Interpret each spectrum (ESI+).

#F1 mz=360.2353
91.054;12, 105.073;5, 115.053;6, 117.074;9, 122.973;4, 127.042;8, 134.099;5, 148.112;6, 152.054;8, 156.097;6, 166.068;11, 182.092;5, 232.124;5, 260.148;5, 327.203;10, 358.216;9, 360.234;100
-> [M+H]+ of C22H33NOS; a weak lead is Curacin D, C=CCC(CCC=CC=CCCC=CC1CSC(C2CC2C)=N1)OC or something close to it. This scan alone may not settle the call. (p = 0.50). Retention 480 s.
Candidates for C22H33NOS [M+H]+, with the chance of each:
  Curacin D, C=CCC(CCC=CC=CCCC=CC1CSC(C2CC2C)=N1)OC: 0.23
  C=CCC(CCC(C)=CC=CCCC=CC1CSC(C2CC2)=N1)OC: 0.04
  C=CCC(O)CCC(C)=CC=CCCC=CC1CSC(C2CC2C)=N1: 0.04
  other: 0.69
Peaks:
  360.234 C22H34NOS+ (precursor)
  327.203 C21H29NS+•
  260.148 C16H22NS+
  166.068 C9H12NS+
  152.054 C8H10NS+
  148.112 C10H14N+
  134.099 C6H16NS+
  127.042 C9H5N+•
  117.074 C6H13S+
  105.073 C5H13S+
  91.054 C7H7+

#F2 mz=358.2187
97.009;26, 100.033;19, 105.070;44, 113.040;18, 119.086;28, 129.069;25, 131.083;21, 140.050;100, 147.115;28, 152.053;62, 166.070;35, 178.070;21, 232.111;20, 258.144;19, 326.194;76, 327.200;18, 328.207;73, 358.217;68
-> Neutral losses: CH2O to 328.207. Fragments with one fitting formula: 140.050 C10H6N+, 129.069 C10H9+, 119.086 C9H11+, 105.070 C8H9+. No confident formula. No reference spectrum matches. Retention 606 s.

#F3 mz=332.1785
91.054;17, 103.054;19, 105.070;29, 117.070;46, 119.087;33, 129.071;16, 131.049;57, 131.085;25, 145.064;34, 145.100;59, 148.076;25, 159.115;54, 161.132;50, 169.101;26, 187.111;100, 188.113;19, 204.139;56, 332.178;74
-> Fragments with one fitting formula: 169.101 C13H13+, 161.132 C12H17+, 145.100 C11H13+, 131.085 C10H11+, 119.087 C9H11+, 117.070 C9H9+, 105.070 C8H9+, 103.054 C8H7+, 91.054 C7H7+. No confident formula. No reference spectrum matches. Retention 436 s.

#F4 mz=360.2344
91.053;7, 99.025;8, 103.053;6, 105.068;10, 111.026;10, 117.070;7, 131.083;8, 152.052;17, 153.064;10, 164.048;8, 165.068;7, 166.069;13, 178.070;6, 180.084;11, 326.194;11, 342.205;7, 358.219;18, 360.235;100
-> Tentative composition C22H34NOS+. This scan alone may not settle the call. Retention 510 s.

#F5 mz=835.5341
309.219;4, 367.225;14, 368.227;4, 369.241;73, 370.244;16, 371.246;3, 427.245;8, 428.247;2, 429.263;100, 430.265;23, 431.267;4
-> Tentative composition C48H76NaO10+. (p = 0.81). Retention 392 s.
Peaks:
  309.219 C20H30NaO+

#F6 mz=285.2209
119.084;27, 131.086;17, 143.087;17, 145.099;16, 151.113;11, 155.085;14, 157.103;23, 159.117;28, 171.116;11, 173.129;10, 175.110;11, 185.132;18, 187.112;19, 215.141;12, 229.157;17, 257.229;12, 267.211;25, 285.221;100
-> Ion formula C20H29O+; adduct and structure open. This scan alone may not settle the call. Retention 388 s.

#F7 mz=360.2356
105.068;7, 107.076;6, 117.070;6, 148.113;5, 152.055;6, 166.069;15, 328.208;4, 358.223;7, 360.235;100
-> Likely formula C22H33NOS ([M+H]+, ion C22H34NOS+). (p = 0.74). Retention 449 s.
Candidates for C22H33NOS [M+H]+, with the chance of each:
  Curacin D, C=CCC(CCC=CC=CCCC=CC1CSC(C2CC2C)=N1)OC: 0.46
  C=CCC(CCC(C)=CC=CCCC=CC1CSC(C2CC2)=N1)OC: 0.12
  C=CCC(O)CCC(C)=CC=CCCC=CC1CSC(C2CC2C)=N1: 0.04
  other: 0.38
Peaks:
  360.235 C22H34NOS+ (precursor)
  328.208 C21H30NS+
  166.069 C9H12NS+
  148.113 C10H14N+
  117.070 C9H9+

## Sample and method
Organism: Cyanobacteria
Instrument: maXis
Study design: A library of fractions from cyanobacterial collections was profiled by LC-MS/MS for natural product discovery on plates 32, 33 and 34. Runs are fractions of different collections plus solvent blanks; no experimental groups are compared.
Dataset: Cyanobacteria Plate 32 33 34
Repository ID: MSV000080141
